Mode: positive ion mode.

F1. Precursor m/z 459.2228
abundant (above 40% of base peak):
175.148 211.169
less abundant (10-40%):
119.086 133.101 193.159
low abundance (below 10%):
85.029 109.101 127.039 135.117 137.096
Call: Tentatively CC1=CC(=O)CC(C)(C)C1CCC(C)OC1OC(COC(=O)CC(=O)O)C(O)C(O)C1O or a related isomer (C22H34O10, [M+H]+). RT = 5.2 min.
Annotated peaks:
211.169 = C13H23O2+
193.159 = C13H21O+
175.148 = C13H19+
137.096 = C9H13O+
135.117 = C10H15+
133.101 = C10H13+
127.039 = C6H7O3+
119.086 = C9H11+
109.101 = C8H13+
85.029 = C4H5O2+
Chance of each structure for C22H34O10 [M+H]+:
CC1=CC(=O)CC(C)(C)C1CCC(C)OC1OC(COC(=O)CC(=O)O)C(O)C(O)C1O 68%
other 32%

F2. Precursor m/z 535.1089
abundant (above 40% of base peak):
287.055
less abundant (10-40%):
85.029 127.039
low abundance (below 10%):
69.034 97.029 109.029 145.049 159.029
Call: [M+H]+ of C24H22O14; probably UNII-Y21Y84KXUM, O=C(O)CC(=O)OCC1OC(Oc2c(-c3ccc(O)cc3)oc3cc(O)cc(O)c3c2=O)C(O)C(O)C1O or a near isomer. Class: Flavonoids. RT = 5.2 min.
Annotated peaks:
287.055 = C15H11O6+
159.029 = C6H7O5+
145.049 = C6H9O4+
127.039 = C6H7O3+
109.029 = C6H5O2+
97.029 = C5H5O2+
85.029 = C4H5O2+
69.034 = C4H5O+
Chance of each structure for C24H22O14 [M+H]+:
UNII-Y21Y84KXUM, O=C(O)CC(=O)OCC1OC(Oc2c(-c3ccc(O)cc3)oc3cc(O)cc(O)c3c2=O)C(O)C(O)C1O 76%
other 24%

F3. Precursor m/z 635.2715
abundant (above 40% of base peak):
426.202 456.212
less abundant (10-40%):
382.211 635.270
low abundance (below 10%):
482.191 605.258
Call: Best ion formula, uncertain: C33H39N4O9+. This scan alone may not settle the call. RT = 5.2 min.
Annotated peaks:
635.270 = precursor
605.258 = C32H37N4O8+ loss of CH2O
482.191 = C25H28N3O7+
456.212 = C24H30N3O6+
426.202 = C23H28N3O5+
382.211 = C22H28N3O3+

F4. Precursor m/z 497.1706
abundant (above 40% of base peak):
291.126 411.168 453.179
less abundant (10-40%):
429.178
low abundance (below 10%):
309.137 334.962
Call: Probably not a sample metabolite as such: nickel adduct ion, NiC18H37N3O7S+. RT = 5.2 min

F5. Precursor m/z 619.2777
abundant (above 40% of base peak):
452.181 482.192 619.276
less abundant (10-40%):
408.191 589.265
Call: Ion C33H39N4O8+, likely [M+H]+ of C33H38N4O8; structure open. RT = 5.2 min.
Annotated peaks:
619.276 = precursor
589.265 = C32H37N4O7+ loss of CH2O
482.192 = C25H28N3O7+
452.181 = C24H26N3O6+
408.191 = C23H26N3O4+

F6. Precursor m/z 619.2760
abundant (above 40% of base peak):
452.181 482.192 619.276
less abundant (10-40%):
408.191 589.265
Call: Ion C33H39N4O8+, likely [M+H]+ of C33H38N4O8; structure open. RT = 5.2 min.
Annotated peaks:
619.276 = precursor
589.265 = C32H37N4O7+ loss of CH2O
482.192 = C25H28N3O7+
452.181 = C24H26N3O6+
408.191 = C23H26N3O4+

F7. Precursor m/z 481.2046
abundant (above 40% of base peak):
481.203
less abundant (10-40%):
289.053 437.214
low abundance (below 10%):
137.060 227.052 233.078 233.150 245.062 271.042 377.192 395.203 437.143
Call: Ion C22H34NaO10+, likely [M+Na]+ of C22H34O10; structure open. RT = 5.2 min.
Annotated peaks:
481.203 = precursor
437.214 = C21H34NaO8+ loss of CO2
437.143 = C19H26NaO10+ loss of C3H8
395.203 = C19H32NaO7+ loss of C3H2O3
377.192 = C19H30NaO6+
289.053 = C9H14NaO9+
271.042 = C9H12NaO8+
233.078 = C11H14NaO4+
137.060 = C8H9O2+
Chance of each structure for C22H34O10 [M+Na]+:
CC1=CC(=O)CC(C)(C)C1CCC(C)OC1OC(COC(=O)CC(=O)O)C(O)C(O)C1O 34%
other 66%

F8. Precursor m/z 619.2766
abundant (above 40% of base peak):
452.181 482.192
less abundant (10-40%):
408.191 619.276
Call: Ion C33H39N4O8+, likely [M+H]+ of C33H38N4O8; structure open. RT = 5.3 min.
Annotated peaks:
619.276 = precursor
482.192 = C25H28N3O7+
452.181 = C24H26N3O6+
408.191 = C23H26N3O4+

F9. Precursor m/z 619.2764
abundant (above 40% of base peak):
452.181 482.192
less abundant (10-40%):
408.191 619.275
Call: Ion C33H39N4O8+, likely [M+H]+ of C33H38N4O8; structure open. RT = 5.3 min.
Annotated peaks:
619.275 = precursor
482.192 = C25H28N3O7+
452.181 = C24H26N3O6+
408.191 = C23H26N3O4+

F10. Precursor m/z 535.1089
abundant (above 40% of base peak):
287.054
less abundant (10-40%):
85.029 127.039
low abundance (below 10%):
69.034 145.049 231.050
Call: [M+H]+ of C24H22O14; probably UNII-Y21Y84KXUM, O=C(O)CC(=O)OCC1OC(Oc2c(-c3ccc(O)cc3)oc3cc(O)cc(O)c3c2=O)C(O)C(O)C1O or a near isomer. RT = 5.3 min.
Annotated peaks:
287.054 = C15H11O6+
231.050 = C9H11O7+
145.049 = C6H9O4+
127.039 = C6H7O3+
85.029 = C4H5O2+
69.034 = C4H5O+
Chance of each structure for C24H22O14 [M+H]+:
UNII-Y21Y84KXUM, O=C(O)CC(=O)OCC1OC(Oc2c(-c3ccc(O)cc3)oc3cc(O)cc(O)c3c2=O)C(O)C(O)C1O 76%
other 24%

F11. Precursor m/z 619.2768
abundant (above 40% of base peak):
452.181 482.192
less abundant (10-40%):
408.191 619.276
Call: Ion C33H39N4O8+, likely [M+H]+ of C33H38N4O8; structure open. RT = 5.3 min.
Annotated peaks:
619.276 = precursor
482.192 = C25H28N3O7+
452.181 = C24H26N3O6+
408.191 = C23H26N3O4+

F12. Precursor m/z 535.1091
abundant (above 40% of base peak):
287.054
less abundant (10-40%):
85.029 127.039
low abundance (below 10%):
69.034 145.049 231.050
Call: [M+H]+ of C24H22O14; probably UNII-Y21Y84KXUM, O=C(O)CC(=O)OCC1OC(Oc2c(-c3ccc(O)cc3)oc3cc(O)cc(O)c3c2=O)C(O)C(O)C1O or a near isomer. Class: Flavonoids. RT = 5.3 min.
Annotated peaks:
287.054 = C15H11O6+
231.050 = C9H11O7+
145.049 = C6H9O4+
127.039 = C6H7O3+
85.029 = C4H5O2+
69.034 = C4H5O+
Chance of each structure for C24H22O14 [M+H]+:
UNII-Y21Y84KXUM, O=C(O)CC(=O)OCC1OC(Oc2c(-c3ccc(O)cc3)oc3cc(O)cc(O)c3c2=O)C(O)C(O)C1O 76%
other 24%

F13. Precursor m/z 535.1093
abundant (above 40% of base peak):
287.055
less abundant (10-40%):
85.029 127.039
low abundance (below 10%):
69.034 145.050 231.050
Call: [M+H]+ of C24H22O14; probably UNII-Y21Y84KXUM, O=C(O)CC(=O)OCC1OC(Oc2c(-c3ccc(O)cc3)oc3cc(O)cc(O)c3c2=O)C(O)C(O)C1O or a near isomer. Class: Flavonoids. RT = 5.3 min.
Annotated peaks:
287.055 = C15H11O6+
231.050 = C9H11O7+
145.050 = C6H9O4+
127.039 = C6H7O3+
85.029 = C4H5O2+
69.034 = C4H5O+
Chance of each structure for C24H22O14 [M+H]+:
UNII-Y21Y84KXUM, O=C(O)CC(=O)OCC1OC(Oc2c(-c3ccc(O)cc3)oc3cc(O)cc(O)c3c2=O)C(O)C(O)C1O 76%
other 24%

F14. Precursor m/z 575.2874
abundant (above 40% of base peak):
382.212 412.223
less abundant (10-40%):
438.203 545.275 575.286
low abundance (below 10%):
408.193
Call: Best ion formula, uncertain: C32H39N4O6+. This scan alone may not settle the call. RT = 5.3 min.
Annotated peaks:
575.286 = precursor
545.275 = C31H37N4O5+ loss of CH2O
438.203 = C24H28N3O5+
412.223 = C23H30N3O4+
408.193 = C23H26N3O4+
382.212 = C22H28N3O3+

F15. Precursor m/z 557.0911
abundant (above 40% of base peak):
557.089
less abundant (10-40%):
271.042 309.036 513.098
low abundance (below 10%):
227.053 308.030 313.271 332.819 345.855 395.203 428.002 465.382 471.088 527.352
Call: Ion formula C24H22NaO14+; adduct and structure open. This scan alone may not settle the call. RT = 5.3 min.
Annotated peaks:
557.089 = precursor
471.088 = C21H20NaO11+ loss of C3H2O3
309.036 = C15H10NaO6+
308.030 = C15H9NaO6+•
271.042 = C9H12NaO8+
227.053 = C8H12NaO6+
Chance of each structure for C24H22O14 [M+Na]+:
UNII-Y21Y84KXUM, O=C(O)CC(=O)OCC1OC(Oc2c(-c3ccc(O)cc3)oc3cc(O)cc(O)c3c2=O)C(O)C(O)C1O 9%
O=C1C=CC(O)(c2coc3cc(OC4OC(COC(=O)CC(=O)O)C(O)C(O)C4O)cc(O)c3c2=O)C=C1 5%
O=C(O)CC(=O)OCC1OC(c2c(-c3ccc(O)c(O)c3)oc3cc(O)cc(O)c3c2=O)C(O)C(O)C1O 4%
O=C(O)CC(=O)OCC1OC(Oc2cc(O)cc3oc(-c4ccc(O)c(O)c4)cc(=O)c23)C(O)C(O)C1O 3%
other 79%

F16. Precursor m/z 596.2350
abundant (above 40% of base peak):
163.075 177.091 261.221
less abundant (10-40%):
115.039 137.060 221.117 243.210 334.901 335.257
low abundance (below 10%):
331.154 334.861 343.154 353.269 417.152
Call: Best ion formula, uncertain: C28H38NO13+. RT = 5.3 min.
Annotated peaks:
343.154 = C20H23O5+
331.154 = C19H23O5+
261.221 = C18H29O+
243.210 = C18H27+
221.117 = C13H17O3+
177.091 = C11H13O2+
163.075 = C10H11O2+
137.060 = C8H9O2+
115.039 = C5H7O3+

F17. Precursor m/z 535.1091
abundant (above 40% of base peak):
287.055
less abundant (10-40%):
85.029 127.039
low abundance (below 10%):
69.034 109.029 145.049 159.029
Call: [M+H]+ of C24H22O14; probably UNII-Y21Y84KXUM, O=C(O)CC(=O)OCC1OC(Oc2c(-c3ccc(O)cc3)oc3cc(O)cc(O)c3c2=O)C(O)C(O)C1O or a near isomer. Class: Flavonoids. RT = 5.3 min.
Annotated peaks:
287.055 = C15H11O6+
159.029 = C6H7O5+
145.049 = C6H9O4+
127.039 = C6H7O3+
109.029 = C6H5O2+
85.029 = C4H5O2+
69.034 = C4H5O+
Chance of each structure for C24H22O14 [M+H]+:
UNII-Y21Y84KXUM, O=C(O)CC(=O)OCC1OC(Oc2c(-c3ccc(O)cc3)oc3cc(O)cc(O)c3c2=O)C(O)C(O)C1O 76%
other 24%

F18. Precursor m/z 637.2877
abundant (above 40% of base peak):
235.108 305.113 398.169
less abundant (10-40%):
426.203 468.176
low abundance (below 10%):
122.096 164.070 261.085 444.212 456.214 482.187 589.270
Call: Best ion formula, uncertain: C32H45O13+. This scan alone may not settle the call. Some main peaks are unassigned, so the spectrum may be mixed. RT = 5.3 min

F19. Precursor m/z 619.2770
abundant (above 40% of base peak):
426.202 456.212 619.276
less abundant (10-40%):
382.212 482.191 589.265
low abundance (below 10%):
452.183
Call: Best ion formula, uncertain: C33H39N4O8+. This scan alone may not settle the call. RT = 5.3 min.
Annotated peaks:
619.276 = precursor
589.265 = C32H37N4O7+ loss of CH2O
482.191 = C25H28N3O7+
456.212 = C24H30N3O6+
452.183 = C24H26N3O6+
426.202 = C23H28N3O5+
382.212 = C22H28N3O3+

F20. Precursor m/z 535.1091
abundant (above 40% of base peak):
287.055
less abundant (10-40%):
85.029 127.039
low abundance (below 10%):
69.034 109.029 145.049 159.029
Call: [M+H]+ of C24H22O14; probably UNII-Y21Y84KXUM, O=C(O)CC(=O)OCC1OC(Oc2c(-c3ccc(O)cc3)oc3cc(O)cc(O)c3c2=O)C(O)C(O)C1O or a near isomer. Class: Flavonoids. RT = 5.4 min.
Annotated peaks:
287.055 = C15H11O6+
159.029 = C6H7O5+
145.049 = C6H9O4+
127.039 = C6H7O3+
109.029 = C6H5O2+
85.029 = C4H5O2+
69.034 = C4H5O+
Chance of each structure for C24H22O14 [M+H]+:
UNII-Y21Y84KXUM, O=C(O)CC(=O)OCC1OC(Oc2c(-c3ccc(O)cc3)oc3cc(O)cc(O)c3c2=O)C(O)C(O)C1O 76%
other 24%

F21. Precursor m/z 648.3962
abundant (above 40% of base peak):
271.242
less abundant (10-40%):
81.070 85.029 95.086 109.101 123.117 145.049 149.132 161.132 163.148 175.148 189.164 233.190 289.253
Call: Tentatively Lyciumoside I, C=CC(C)(CCC=C(C)CCC=C(C)CCC=C(C)COC1OC(CO)C(O)C(O)C1O)OC1OC(CO)C(O)C(O)C1O or a related isomer (C32H54O12, [M+NH4]+). Class: Prenol lipids. RT = 5.4 min.
Annotated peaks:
289.253 = C20H33O+
271.242 = C20H31+
233.190 = C16H25O+
189.164 = C14H21+
175.148 = C13H19+
163.148 = C12H19+
161.132 = C12H17+
149.132 = C11H17+
145.049 = C6H9O4+
123.117 = C9H15+
109.101 = C8H13+
95.086 = C7H11+
85.029 = C4H5O2+
81.070 = C6H9+

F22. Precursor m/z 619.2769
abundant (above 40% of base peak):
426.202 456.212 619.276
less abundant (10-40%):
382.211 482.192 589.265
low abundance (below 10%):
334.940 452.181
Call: Best ion formula, uncertain: C33H39N4O8+. This scan alone may not settle the call. RT = 5.4 min.
Annotated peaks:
619.276 = precursor
589.265 = C32H37N4O7+ loss of CH2O
482.192 = C25H28N3O7+
456.212 = C24H30N3O6+
452.181 = C24H26N3O6+
426.202 = C23H28N3O5+
382.211 = C19H30N2O6+•

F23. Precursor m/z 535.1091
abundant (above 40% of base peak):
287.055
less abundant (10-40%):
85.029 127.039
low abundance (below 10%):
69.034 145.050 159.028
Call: [M+H]+ of C24H22O14; probably UNII-Y21Y84KXUM, O=C(O)CC(=O)OCC1OC(Oc2c(-c3ccc(O)cc3)oc3cc(O)cc(O)c3c2=O)C(O)C(O)C1O or a near isomer. Class: Flavonoids. RT = 5.4 min.
Annotated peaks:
287.055 = C15H11O6+
159.028 = C6H7O5+
145.050 = C6H9O4+
127.039 = C6H7O3+
85.029 = C4H5O2+
69.034 = C4H5O+
Chance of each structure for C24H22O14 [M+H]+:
UNII-Y21Y84KXUM, O=C(O)CC(=O)OCC1OC(Oc2c(-c3ccc(O)cc3)oc3cc(O)cc(O)c3c2=O)C(O)C(O)C1O 76%
other 24%

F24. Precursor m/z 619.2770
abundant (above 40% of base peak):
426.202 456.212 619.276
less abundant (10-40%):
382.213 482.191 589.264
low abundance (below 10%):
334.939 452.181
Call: Best ion formula, uncertain: C33H39N4O8+. This scan alone may not settle the call. RT = 5.4 min.
Annotated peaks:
619.276 = precursor
589.264 = C32H37N4O7+ loss of CH2O
482.191 = C25H28N3O7+
456.212 = C24H30N3O6+
452.181 = C24H26N3O6+
426.202 = C23H28N3O5+
382.213 = C22H28N3O3+

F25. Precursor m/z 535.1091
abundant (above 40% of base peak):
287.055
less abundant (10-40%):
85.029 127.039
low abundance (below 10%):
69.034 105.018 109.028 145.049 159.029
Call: [M+H]+ of C24H22O14; probably UNII-Y21Y84KXUM, O=C(O)CC(=O)OCC1OC(Oc2c(-c3ccc(O)cc3)oc3cc(O)cc(O)c3c2=O)C(O)C(O)C1O or a near isomer. Class: Flavonoids. RT = 5.4 min.
Annotated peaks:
287.055 = C15H11O6+
159.029 = C6H7O5+
145.049 = C6H9O4+
127.039 = C6H7O3+
109.028 = C6H5O2+
105.018 = C3H5O4+
85.029 = C4H5O2+
69.034 = C4H5O+
Chance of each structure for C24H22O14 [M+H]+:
UNII-Y21Y84KXUM, O=C(O)CC(=O)OCC1OC(Oc2c(-c3ccc(O)cc3)oc3cc(O)cc(O)c3c2=O)C(O)C(O)C1O 76%
other 24%

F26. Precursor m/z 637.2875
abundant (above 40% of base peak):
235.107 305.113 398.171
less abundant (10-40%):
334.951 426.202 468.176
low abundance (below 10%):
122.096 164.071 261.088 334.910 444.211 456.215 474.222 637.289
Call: Best ion formula, uncertain: C32H45O13+. This scan alone may not settle the call. Some main peaks are unassigned, so the spectrum may be mixed. RT = 5.4 min

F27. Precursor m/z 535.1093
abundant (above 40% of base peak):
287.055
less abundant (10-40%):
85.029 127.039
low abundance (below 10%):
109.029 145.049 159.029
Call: [M+H]+ of C24H22O14; probably UNII-Y21Y84KXUM, O=C(O)CC(=O)OCC1OC(Oc2c(-c3ccc(O)cc3)oc3cc(O)cc(O)c3c2=O)C(O)C(O)C1O or a near isomer. RT = 5.4 min.
Annotated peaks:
287.055 = C15H11O6+
159.029 = C6H7O5+
145.049 = C6H9O4+
127.039 = C6H7O3+
109.029 = C6H5O2+
85.029 = C4H5O2+
Chance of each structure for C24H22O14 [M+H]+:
UNII-Y21Y84KXUM, O=C(O)CC(=O)OCC1OC(Oc2c(-c3ccc(O)cc3)oc3cc(O)cc(O)c3c2=O)C(O)C(O)C1O 76%
other 24%

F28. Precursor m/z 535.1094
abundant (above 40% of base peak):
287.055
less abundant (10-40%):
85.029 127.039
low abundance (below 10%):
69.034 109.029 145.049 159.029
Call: [M+H]+ of C24H22O14; probably UNII-Y21Y84KXUM, O=C(O)CC(=O)OCC1OC(Oc2c(-c3ccc(O)cc3)oc3cc(O)cc(O)c3c2=O)C(O)C(O)C1O or a near isomer. Class: Flavonoids. RT = 5.4 min.
Annotated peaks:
287.055 = C15H11O6+
159.029 = C6H7O5+
145.049 = C6H9O4+
127.039 = C6H7O3+
109.029 = C6H5O2+
85.029 = C4H5O2+
69.034 = C4H5O+
Chance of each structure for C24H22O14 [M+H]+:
UNII-Y21Y84KXUM, O=C(O)CC(=O)OCC1OC(Oc2c(-c3ccc(O)cc3)oc3cc(O)cc(O)c3c2=O)C(O)C(O)C1O 76%
other 24%

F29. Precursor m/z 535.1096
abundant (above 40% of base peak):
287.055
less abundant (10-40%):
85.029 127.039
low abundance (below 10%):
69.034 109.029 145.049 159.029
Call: [M+H]+ of C24H22O14; probably UNII-Y21Y84KXUM, O=C(O)CC(=O)OCC1OC(Oc2c(-c3ccc(O)cc3)oc3cc(O)cc(O)c3c2=O)C(O)C(O)C1O or a near isomer. Class: Flavonoids. RT = 5.4 min.
Annotated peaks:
287.055 = C15H11O6+
159.029 = C6H7O5+
145.049 = C6H9O4+
127.039 = C6H7O3+
109.029 = C6H5O2+
85.029 = C4H5O2+
69.034 = C4H5O+
Chance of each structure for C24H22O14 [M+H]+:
UNII-Y21Y84KXUM, O=C(O)CC(=O)OCC1OC(Oc2c(-c3ccc(O)cc3)oc3cc(O)cc(O)c3c2=O)C(O)C(O)C1O 76%
other 24%

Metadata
Sample origin: Dryopteris
MS platform: Orbitrap Fusion
Material: stem
Setting: botanical garden, adult live plants
Study: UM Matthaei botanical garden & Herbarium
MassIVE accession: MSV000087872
